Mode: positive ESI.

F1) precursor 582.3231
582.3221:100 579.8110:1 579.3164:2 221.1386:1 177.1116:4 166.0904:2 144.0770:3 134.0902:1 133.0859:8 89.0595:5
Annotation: Small ions: 144.0770 C5H10N3O2+, 89.0595 C4H9O2+. RT 4.1 min.

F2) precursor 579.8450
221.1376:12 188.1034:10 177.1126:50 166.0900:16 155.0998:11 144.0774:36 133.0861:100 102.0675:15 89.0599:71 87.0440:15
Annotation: Small ions: 144.0774 C5H10N3O2+, 89.0599 C4H9O2+, 87.0440 C4H7O2+. RT 4.1 min.

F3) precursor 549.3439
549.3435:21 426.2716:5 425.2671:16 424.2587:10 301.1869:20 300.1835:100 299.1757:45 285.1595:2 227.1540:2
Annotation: C32H45N4O4+; most likely C32H44N4O4 as [M+H]+. No structure assigned. A better scan would help confirm this. (p = 0.89). RT 4.6 min.
Peak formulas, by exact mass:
- 299.1757: C18H23N2O2+
- 300.1835: C18H24N2O2+•
- 424.2587: C25H34N3O3+
- 425.2671: C25H35N3O3+•
- 549.3435: C32H45N4O4+ (precursor)

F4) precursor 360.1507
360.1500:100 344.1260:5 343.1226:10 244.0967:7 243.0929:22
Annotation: The ion is C25H18N3+. A better scan would help confirm this. RT 4.7 min.

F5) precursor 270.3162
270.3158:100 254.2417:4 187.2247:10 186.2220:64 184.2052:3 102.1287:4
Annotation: The ion is C18H40N+. Class: Organonitrogen compounds. A better scan would help confirm this. (p = 0.98). RT 5.8 min.
Peak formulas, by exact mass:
- 102.1287: C6H16N+
- 184.2052: C12H26N+ (loss of C6H14)
- 186.2220: C12H28N+ (loss of C6H12)
- 270.3158: C18H40N+ (precursor)

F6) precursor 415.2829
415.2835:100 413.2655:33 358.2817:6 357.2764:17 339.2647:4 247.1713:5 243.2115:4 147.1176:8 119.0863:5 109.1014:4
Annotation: The ion is C24H40NaO4+. RT 5.9 min.

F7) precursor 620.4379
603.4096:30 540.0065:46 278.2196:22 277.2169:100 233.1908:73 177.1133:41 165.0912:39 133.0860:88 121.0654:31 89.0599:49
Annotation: [M+NH4]+ of C32H58O10; best candidate, uncertain: Igepal CA, CC(C)(C)CC(C)(C)c1ccc(OCCOCCOCCOCCOCCOCCOCCOCCOCCO)cc1. (p = 0.55). RT 6.7 min.
Peak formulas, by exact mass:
- 89.0599: C4H9O2+
- 121.0654: C8H9O+
- 165.0912: C10H13O2+
- 177.1133: C8H17O4+
- 233.1908: C16H25O+
- 277.2169: C18H29O2+
- 603.4096: C32H59O10+ (loss of NH3)
Candidates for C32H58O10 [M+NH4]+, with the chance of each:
- Igepal CA, CC(C)(C)CC(C)(C)c1ccc(OCCOCCOCCOCCOCCOCCOCCOCCOCCO)cc1: 0.55
- CCCCCCCCc1ccc(OCCOCCOCCOCCOCCOCCOCCOCCOCCO)cc1: 0.13
- something else: 0.32

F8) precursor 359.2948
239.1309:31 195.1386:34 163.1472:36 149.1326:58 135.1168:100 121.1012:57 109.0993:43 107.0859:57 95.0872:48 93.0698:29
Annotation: The ion is C24H39O2+. A better scan would help confirm this. (p = 0.96). RT 6.8 min.
Peak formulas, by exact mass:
- 93.0698: C7H9+
- 107.0859: C8H11+
- 121.1012: C9H13+
- 135.1168: C10H15+
- 149.1326: C11H17+
- 195.1386: C12H19O2+

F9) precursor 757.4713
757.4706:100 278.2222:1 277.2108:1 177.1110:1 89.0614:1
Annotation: The ion is C38H70NaO13+. This ion alone may not settle the call. RT 6.8 min.

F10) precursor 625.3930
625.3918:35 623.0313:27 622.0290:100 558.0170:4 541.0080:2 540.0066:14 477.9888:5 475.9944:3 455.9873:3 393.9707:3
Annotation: The ion is C32H58NaO10+. This ion alone may not settle the call. Much of the strong signal is not assigned to this ion. RT 6.8 min.

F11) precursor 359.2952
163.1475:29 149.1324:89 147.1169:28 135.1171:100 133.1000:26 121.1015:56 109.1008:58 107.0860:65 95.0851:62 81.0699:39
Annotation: [M+H-H2O]+ of C24H40O3; best candidate, uncertain: Lithocholic acid, CC(CCC(=O)O)C1CCC2C3CCC4CC(O)CCC4(C)C3CCC12C. (p = 0.60). RT 6.8 min.
Peak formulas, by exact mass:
- 81.0699: C6H9+
- 95.0851: C7H11+
- 107.0860: C8H11+
- 109.1008: C8H13+
- 121.1015: C9H13+
- 135.1171: C10H15+
- 147.1169: C11H15+
- 149.1324: C11H17+
- 163.1475: C12H19+
Candidates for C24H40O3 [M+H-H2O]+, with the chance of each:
- Lithocholic acid, CC(CCC(=O)O)C1CCC2C3CCC4CC(O)CCC4(C)C3CCC12C: 0.60
- CC(CCC(=O)O)C1CCC2C3CCC4CCCC(O)C4(C)C3CCC12C: 0.04
- 7alpha-Hydroxy-5beta-cholan-24-oic Acid, CC(CCC(=O)O)C1CCC2C3C(O)CC4CCCCC4(C)C3CCC12C: 0.03
- something else: 0.33

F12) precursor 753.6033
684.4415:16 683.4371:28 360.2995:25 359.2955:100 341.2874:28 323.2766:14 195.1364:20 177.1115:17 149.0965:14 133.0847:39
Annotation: The ion is C48H81O6+. RT 6.9 min.

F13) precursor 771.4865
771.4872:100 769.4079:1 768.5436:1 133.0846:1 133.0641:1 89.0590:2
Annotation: Tentative composition C39H72NaO13+. This ion alone may not settle the call. RT 7.0 min.

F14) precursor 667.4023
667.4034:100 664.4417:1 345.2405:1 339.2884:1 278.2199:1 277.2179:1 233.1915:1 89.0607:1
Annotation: The ion is C34H60NaO11+. This ion alone may not settle the call. RT 7.1 min.

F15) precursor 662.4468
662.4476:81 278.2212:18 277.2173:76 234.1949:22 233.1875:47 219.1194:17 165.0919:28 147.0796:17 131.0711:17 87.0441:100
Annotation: Tentatively CCCCCCCCc1ccc(OCCOCCOCCOCCOCCOCCOCCOCCOCCOC(C)=O)cc1 or a related isomer (C34H60O11, [M+NH4]+). (p = 0.52). RT 7.1 min.
Peak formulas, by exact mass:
- 87.0441: C4H7O2+
- 131.0711: C6H11O3+
- 147.0796: C10H11O+
- 165.0919: C10H13O2+
- 277.2173: C18H29O2+
- 662.4476: C34H64NO11+ (precursor)
Candidates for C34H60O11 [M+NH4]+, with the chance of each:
- CCCCCCCCc1ccc(OCCOCCOCCOCCOCCOCCOCCOCCOCCOC(C)=O)cc1: 0.22
- CC(=O)OCCOCCOCCOCCOCCOCCOCCOCCOCCOc1ccc(C(C)(C)CC(C)(C)C)cc1 (in silico): 0.06
- something else: 0.72

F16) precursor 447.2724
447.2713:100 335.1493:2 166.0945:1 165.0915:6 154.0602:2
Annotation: C24H40NaO6+; most likely C24H40O6 as [M+Na]+. No structure assigned. (p = 0.77). RT 7.3 min.
Peak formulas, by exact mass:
- 165.0915: C10H13O2+
- 447.2713: C24H40NaO6+ (precursor)
Candidates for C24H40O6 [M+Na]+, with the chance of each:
- CC(=O)OCCOCCOCCOCCOc1ccc(C(C)(C)CC(C)(C)C)cc1 (in silico): 0.16
- something else: 0.84

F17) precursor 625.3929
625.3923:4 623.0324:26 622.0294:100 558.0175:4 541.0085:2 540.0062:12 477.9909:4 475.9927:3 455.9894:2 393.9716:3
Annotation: Tentative composition C34H57O10+. This spectrum alone may not be enough to confirm it. Much of the strong signal is not assigned to this ion. RT 8.6 min.

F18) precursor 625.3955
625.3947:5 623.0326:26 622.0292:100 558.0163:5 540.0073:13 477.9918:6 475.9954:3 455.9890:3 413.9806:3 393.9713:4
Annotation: Tentative composition C34H57O10+. This spectrum alone may not be enough to confirm it. Much of the strong signal is not assigned to this ion. RT 8.7 min.

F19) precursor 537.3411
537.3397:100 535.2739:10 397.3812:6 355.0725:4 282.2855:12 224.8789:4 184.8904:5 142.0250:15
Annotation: Tentative composition C28H50NaO8+. This ion alone may not settle the call. RT 8.7 min.

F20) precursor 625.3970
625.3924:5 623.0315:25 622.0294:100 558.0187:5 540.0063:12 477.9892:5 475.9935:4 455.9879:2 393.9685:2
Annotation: Tentative composition C34H57O10+. This spectrum alone may not be enough to confirm it. Much of the strong signal is not assigned to this ion. RT 8.7 min.

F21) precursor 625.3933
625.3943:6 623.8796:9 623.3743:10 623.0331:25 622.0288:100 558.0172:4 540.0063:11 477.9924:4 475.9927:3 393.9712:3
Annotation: Tentative composition C34H57O10+. This spectrum alone may not be enough to confirm it. Much of the strong signal is not assigned to this ion. RT 8.9 min.

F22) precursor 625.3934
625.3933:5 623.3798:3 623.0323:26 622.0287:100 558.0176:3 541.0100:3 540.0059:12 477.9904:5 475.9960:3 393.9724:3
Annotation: Tentative composition C34H57O10+. This spectrum alone may not be enough to confirm it. Much of the strong signal is not assigned to this ion. RT 8.9 min.

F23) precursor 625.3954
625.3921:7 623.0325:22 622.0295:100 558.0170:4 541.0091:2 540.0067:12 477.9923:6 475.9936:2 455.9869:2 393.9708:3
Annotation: Tentative composition C34H57O10+. This spectrum alone may not be enough to confirm it. Much of the strong signal is not assigned to this ion. RT 9.2 min.

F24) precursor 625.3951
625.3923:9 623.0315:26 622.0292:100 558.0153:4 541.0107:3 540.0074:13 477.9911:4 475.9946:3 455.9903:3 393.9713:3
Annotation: Tentative composition C34H57O10+. This spectrum alone may not be enough to confirm it. Much of the strong signal is not assigned to this ion. RT 9.2 min.

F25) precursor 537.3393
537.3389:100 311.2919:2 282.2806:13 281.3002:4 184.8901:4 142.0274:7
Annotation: Tentative composition C28H50NaO8+. This ion alone may not settle the call. RT 9.3 min.

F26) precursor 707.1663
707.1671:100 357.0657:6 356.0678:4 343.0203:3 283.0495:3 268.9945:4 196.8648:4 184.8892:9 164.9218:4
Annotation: Likely siloxane background ion. A better scan would help confirm this. (p = 0.90). RT 9.3 min.

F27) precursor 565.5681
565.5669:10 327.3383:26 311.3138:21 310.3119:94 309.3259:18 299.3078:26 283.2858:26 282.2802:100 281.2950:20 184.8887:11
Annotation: Likely N-[2-(hexadecanoylamino)ethyl]octadecanamide, CCCCCCCCCCCCCCCCCC(=O)NCCNC(=O)CCCCCCCCCCCCCCC or a close isomer (C36H72N2O2, [M+H]+). RT 9.3 min.

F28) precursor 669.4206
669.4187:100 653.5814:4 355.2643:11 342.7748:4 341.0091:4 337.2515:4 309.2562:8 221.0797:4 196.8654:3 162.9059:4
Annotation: Tentative composition C34H62NaO11+. This ion alone may not settle the call. RT 9.3 min.

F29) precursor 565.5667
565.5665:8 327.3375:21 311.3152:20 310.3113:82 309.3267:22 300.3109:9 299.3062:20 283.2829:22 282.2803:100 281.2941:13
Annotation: Likely N-[2-(hexadecanoylamino)ethyl]octadecanamide, CCCCCCCCCCCCCCCCCC(=O)NCCNC(=O)CCCCCCCCCCCCCCC or a close isomer (C36H72N2O2, [M+H]+). (p = 0.73). RT 9.4 min.
Peak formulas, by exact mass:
- 282.2803: C18H36NO+
- 299.3062: C18H39N2O+
- 309.3267: C20H41N2+
- 310.3113: C20H40NO+
- 327.3375: C20H43N2O+
- 565.5665: C36H73N2O2+ (precursor)
Candidates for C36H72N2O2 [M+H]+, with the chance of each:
- N-[2-(hexadecanoylamino)ethyl]octadecanamide, CCCCCCCCCCCCCCCCCC(=O)NCCNC(=O)CCCCCCCCCCCCCCC: 0.73
- something else: 0.27

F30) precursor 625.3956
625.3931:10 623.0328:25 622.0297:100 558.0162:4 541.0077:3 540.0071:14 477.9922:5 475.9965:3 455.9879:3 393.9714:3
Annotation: Tentative composition C34H57O10+. This spectrum alone may not be enough to confirm it. Much of the strong signal is not assigned to this ion. RT 9.4 min.

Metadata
Species: Homo sapiens
Instrument: maXis
Study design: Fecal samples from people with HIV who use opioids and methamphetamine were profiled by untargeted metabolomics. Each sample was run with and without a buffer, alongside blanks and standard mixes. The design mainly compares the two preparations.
Preparation in this study: Feces extracted in 50% MeOH with sulfamethazine, diluted 10x, C18 reversed-phase UHPLC on a Bruker maXis Impact QTOF.
Treatment: with buffer
Extract: 50% methanol
Material: feces
Clinical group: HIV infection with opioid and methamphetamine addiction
Method: C18 RP-UHPLC, Bruker maXis Impact
Title: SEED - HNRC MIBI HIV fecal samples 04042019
Tags: CMI, SEED, HIV, fecal, Human
